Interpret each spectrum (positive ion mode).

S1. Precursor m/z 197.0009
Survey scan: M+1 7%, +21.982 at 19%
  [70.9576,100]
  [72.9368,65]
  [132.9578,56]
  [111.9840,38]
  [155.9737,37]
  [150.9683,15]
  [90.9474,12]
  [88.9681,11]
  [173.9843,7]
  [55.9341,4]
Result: Reads as inorganic or metal-containing ion. (p = 0.80). Retention 659 s. Collision energy 35.

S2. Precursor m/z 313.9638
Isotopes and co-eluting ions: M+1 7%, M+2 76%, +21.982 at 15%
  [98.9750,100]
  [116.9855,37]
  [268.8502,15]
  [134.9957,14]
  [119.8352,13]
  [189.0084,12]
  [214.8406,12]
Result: Reads as inorganic or metal-containing ion. This scan alone may not settle the call. (p = 0.78). Retention 659 s. Collision energy 35.

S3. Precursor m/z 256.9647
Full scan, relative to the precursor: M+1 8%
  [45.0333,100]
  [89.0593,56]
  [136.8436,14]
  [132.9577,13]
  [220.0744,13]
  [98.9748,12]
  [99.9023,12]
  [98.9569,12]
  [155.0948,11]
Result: Low-mass fragments fit 45.0333 C2H5O+. Retention 659 s. Collision energy 35.

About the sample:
Species: Homo sapiens
Instrument: Thermo Orbitrap Fusion Lumos Tribrid
Clinical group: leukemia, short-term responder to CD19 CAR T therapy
Material: bone marrow serum
Method: HILIC positive
Treatment: CD19 CAR T cell therapy
Time: day 28 after CAR T infusion
Run details: sample source: Bone marrow serum
Title: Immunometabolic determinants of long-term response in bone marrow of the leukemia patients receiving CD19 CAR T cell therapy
